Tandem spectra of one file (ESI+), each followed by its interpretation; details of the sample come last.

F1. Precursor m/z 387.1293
88.075 46
119.050 54 C8H7O+
120.044 45
147.043 117
175.040 303
207.066 999 C11H11O4+
208.069 147
209.153 25
225.150 23
277.002 22
351.107 57 C17H19O8+
369.119 79
372.276 68
385.108 26
ID: Tentative composition C17H23O10+. Another ion of the same compound would help confirm this. Observed at 2.0 min.

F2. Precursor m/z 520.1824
145.028 319 C9H5O2+
147.043 86 C9H7O2+
175.038 167 C10H7O3+
177.055 999 C10H9O3+
201.059 96
207.065 376 C11H11O4+
219.101 292 C13H15O3+
243.102 111 C15H15O3+
259.096 423 C15H15O4+
265.082 145
325.107 97 C19H17O5+
355.116 137 C20H19O6+
373.126 261
517.227 116
ID: Composition C25H30NO11+; not identified further. Likely class: Carboxylic acids and derivatives. This scan alone may not settle the call. Observed at 2.1 min.

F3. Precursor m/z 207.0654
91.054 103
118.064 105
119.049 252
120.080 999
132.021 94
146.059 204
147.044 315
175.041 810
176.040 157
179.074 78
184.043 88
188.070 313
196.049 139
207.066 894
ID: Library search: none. No formula scored well. Neutral losses: C2H4O2 to 147.044. Fragments with one fitting formula: 91.054 C7H7+. Observed at 1.9 min.

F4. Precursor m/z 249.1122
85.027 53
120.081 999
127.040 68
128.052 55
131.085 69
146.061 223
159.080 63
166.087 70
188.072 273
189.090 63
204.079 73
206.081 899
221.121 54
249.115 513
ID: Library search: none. No formula scored well. Fragments with one fitting formula: 131.085 C10H11+, 120.081 C8H10N+. Possible markers: 120.081 (phenylalanine immonium). Observed at 1.9 min.

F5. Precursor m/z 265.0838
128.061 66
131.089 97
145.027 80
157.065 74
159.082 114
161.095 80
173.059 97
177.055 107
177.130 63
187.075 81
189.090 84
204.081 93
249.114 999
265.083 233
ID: Tentative composition C15H14NaO3+. Another ion of the same compound would help confirm this. Some main peaks are unassigned, so the spectrum may be mixed. Observed at 2.1 min.

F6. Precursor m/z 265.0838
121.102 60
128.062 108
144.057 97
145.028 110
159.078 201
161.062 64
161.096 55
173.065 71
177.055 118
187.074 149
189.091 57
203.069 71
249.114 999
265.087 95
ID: Composition C15H14NaO3+; not identified further. Another ion of the same compound would help confirm this. Some main peaks are unassigned, so the spectrum may be mixed. Observed at 2.1 min.

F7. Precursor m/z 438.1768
153.130 102
170.026 154
188.037 127
188.069 163
193.052 102 C13H7NO+•
204.068 103
206.082 102
216.103 213 C13H14NO2+
258.110 259 C12H18O6+•
276.122 480 C15H18NO4+
277.125 142
295.088 102
314.068 111
438.176 999 precursor
ID: Tentative composition C21H28NO9+. Observed at 1.9 min.

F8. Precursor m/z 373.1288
123.116 108 C9H15+
133.102 127 C10H13+
145.028 381 C9H5O2+
145.050 110 C6H9O4+
150.095 91
151.115 91
177.055 999 C10H9O3+
179.062 149
191.103 99
209.154 119
327.153 141
353.121 110
371.120 123
371.167 448
ID: Ion C20H21O7+, likely [M+H]+ of C20H20O7; structure open. This scan alone may not settle the call. Observed at 2.0 min.

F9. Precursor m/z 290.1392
160.076 73 C10H10NO+
188.071 159 C11H10NO2+
189.074 48
190.087 63 C11H12NO2+
218.080 327 C12H12NO3+
219.085 113
229.088 171
242.081 137 C14H12NO3+
251.070 313
252.075 49
269.078 63
272.129 319 C16H18NO3+
275.074 155
290.140 999 precursor
ID: Tentative composition C16H20NO4+. This scan alone may not settle the call. Observed at 2.1 min.

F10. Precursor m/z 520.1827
117.033 92 C8H5O+
145.028 313 C9H5O2+
147.043 64 C9H7O2+
175.039 92 C10H7O3+
177.055 999 C10H9O3+
178.058 102
179.070 69 C10H11O3+
207.065 96 C11H11O4+
219.102 73 C13H15O3+
259.097 140
265.084 57
373.131 192 C23H19NO4+•
374.134 53
517.228 86
ID: Ion C25H30NO11+, likely [M+H]+ of C25H29NO11; structure open. Likely class: Carboxylic acids and derivatives. This scan alone may not settle the call. Observed at 2.1 min.
Possible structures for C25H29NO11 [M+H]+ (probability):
  COc1cc(C(O)C(CO)Oc2ccc(C=CC(=O)NC(CCC(=O)O)C(=O)O)cc2OC)ccc1O (in silico): 0.17
  other: 0.83

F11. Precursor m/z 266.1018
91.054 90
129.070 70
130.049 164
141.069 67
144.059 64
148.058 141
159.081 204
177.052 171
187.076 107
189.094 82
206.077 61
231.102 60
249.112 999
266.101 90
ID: Composition C13H16NO5+; not identified further. This scan alone may not settle the call. Some main peaks are unassigned, so the spectrum may be mixed. Observed at 1.9 min.

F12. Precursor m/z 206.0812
91.056 107
107.050 74
118.065 144 C8H8N+
120.081 999 C8H10N+
121.084 147
121.101 86
128.049 77 C9H6N+
146.060 360 C9H8NO+
147.042 294
175.037 328
177.004 78
179.070 180 C10H11O3+
188.073 370
206.082 411 precursor
ID: Composition C11H12NO3+; not identified further. This scan alone may not settle the call. Observed at 1.9 min.

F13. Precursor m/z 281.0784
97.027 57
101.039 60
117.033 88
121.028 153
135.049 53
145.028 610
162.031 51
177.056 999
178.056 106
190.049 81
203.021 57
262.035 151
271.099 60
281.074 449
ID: Tentative composition C15H14NaO4+. This scan alone may not settle the call. Observed at 2.2 min.

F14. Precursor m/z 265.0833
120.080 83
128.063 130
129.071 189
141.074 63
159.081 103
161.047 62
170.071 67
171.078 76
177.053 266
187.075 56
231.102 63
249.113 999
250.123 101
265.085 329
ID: Tentative composition C15H14NaO3+. Another ion of the same compound would help confirm this. Some main peaks are unassigned, so the spectrum may be mixed. Observed at 2.1 min.

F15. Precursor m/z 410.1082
116.050 29
144.045 25
145.050 22
162.055 999 C9H8NO2+
163.058 90
174.055 73 C10H8NO2+
228.101 114 C14H14NO2+
246.108 27
408.169 110
410.110 41 precursor
ID: Ion C18H20NO10+, likely [M+H]+ of C18H19NO10; structure open. Observed at 1.8 min.
Possible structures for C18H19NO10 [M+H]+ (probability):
  O=C(O)CC(=O)OCC1OC(Oc2cccc3ccc(O)nc23)C(O)C(O)C1O (in silico): 0.12
  other: 0.88

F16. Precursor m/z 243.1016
115.055 69
131.049 244 C9H7O+
132.053 53
159.042 61
161.058 52
173.057 64
175.040 77
185.058 45
187.040 119
189.055 590 C11H9O3+
190.057 61
201.055 205 C12H9O3+
213.052 61
243.102 999 precursor
ID: Composition C15H15O3+; not identified further. This scan alone may not settle the call. Observed at 2.1 min.
Possible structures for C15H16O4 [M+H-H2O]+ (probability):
  Auraptenol, C=C(C)C(O)Cc1c(OC)ccc2ccc(=O)oc12: 0.17
  other: 0.83

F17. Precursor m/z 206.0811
91.055 318
105.069 96 C8H9+
118.063 110
119.049 562 C8H7O+
120.081 733 C8H10N+
146.058 183
147.043 659
149.024 185 C8H5O3+
159.117 150
175.039 999 C10H7O3+
176.043 149
187.114 110
188.070 121 C11H10NO2+
206.082 442 precursor
ID: Ion C11H12NO3+, likely [M+H]+ of C11H11NO3; structure open. This scan alone may not settle the call. Observed at 1.9 min.

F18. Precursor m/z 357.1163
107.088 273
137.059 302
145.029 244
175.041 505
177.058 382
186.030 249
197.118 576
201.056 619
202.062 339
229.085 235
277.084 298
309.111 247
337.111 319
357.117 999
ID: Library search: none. No formula scored well. Neutral losses: HF to 337.111. Observed at 2.0 min.

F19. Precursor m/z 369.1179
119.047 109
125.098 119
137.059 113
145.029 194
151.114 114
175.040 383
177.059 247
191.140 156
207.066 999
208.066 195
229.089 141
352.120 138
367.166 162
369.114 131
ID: Ion C17H21O9+, likely [M+H]+ of C17H20O9; structure open. Observed at 2.1 min.

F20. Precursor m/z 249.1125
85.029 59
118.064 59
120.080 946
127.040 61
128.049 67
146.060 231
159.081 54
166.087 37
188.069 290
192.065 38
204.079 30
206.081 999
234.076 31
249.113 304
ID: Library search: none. No formula scored well. Fragments with one fitting formula: 128.049 C9H6N+, 85.029 C4H5O2+. Observed at 1.9 min.

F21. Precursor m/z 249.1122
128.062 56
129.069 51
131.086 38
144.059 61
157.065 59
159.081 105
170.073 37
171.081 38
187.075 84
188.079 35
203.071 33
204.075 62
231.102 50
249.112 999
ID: Composition C14H17O4+; not identified further. Observed at 2.1 min.

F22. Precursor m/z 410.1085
144.043 47 C9H6NO+
162.055 999 C9H8NO2+
163.058 104
174.053 110
186.055 24
228.102 301 C14H14NO2+
229.106 30
246.113 181 C14H16NO3+
408.167 206
410.111 75 precursor
ID: Ion C18H20NO10+, likely [M+H]+ of C18H19NO10; structure open. Observed at 1.8 min.
Possible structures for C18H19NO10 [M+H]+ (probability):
  O=C(O)CC(=O)OCC1OC(Oc2cccc3ccc(O)nc23)C(O)C(O)C1O (in silico): 0.12
  other: 0.88

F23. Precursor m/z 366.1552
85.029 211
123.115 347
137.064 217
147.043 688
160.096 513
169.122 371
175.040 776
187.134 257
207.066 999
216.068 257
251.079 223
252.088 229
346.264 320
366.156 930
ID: Composition C18H24NO7+; not identified further. This scan alone may not settle the call. Observed at 1.9 min.

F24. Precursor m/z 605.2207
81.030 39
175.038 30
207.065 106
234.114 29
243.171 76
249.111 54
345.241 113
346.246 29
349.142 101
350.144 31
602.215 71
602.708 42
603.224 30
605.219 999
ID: Tentative composition C28H38NaO13+. This scan alone may not settle the call. Observed at 2.2 min.

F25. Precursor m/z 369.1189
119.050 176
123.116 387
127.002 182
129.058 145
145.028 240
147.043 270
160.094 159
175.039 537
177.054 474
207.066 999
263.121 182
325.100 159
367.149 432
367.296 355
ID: Tentative composition C17H21O9+. Observed at 1.8 min.

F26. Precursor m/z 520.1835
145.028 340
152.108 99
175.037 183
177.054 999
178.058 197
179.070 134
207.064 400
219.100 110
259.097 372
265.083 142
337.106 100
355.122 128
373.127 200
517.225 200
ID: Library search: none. No formula scored well. Observed at 2.1 min.

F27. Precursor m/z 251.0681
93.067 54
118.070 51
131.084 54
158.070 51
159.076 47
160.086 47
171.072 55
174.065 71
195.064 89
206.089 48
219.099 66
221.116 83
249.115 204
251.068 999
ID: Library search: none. No formula scored well. Fragments with one fitting formula: 159.076 C6H11N2O3+. Observed at 2.1 min.

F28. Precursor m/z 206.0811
91.059 73
103.058 66
119.049 305 C8H7O+
120.080 999 C8H10N+
130.042 70
131.088 66
146.057 118
147.043 257 C9H7O2+
175.039 497 C10H7O3+
179.067 75
188.072 245
192.039 70
196.037 70
206.081 685 precursor
ID: Composition C11H12NO3+; not identified further. This scan alone may not settle the call. Observed at 1.9 min.

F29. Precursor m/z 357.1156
137.061 30
145.029 64 C9H5O2+
177.055 317 C10H9O3+
179.105 30 C9H16NaO2+
197.118 213
215.033 33 C12H7O4+
243.049 41 C10H11O7+
245.062 33 C8H14NaO7+
266.047 33
287.037 214 C9H12NaO9+
289.054 163 C9H14NaO9+
355.117 24
355.177 59
357.115 999 precursor
ID: Tentative composition C14H22NaO9+. This scan alone may not settle the call. Observed at 1.8 min.

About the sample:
Organism: Citrus sinensis
Acquired on: maXis 4G
Preparation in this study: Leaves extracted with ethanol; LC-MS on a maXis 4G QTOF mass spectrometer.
Material: leaf
Extract: ethanol
Method: maXis 4G LC-MS
Title: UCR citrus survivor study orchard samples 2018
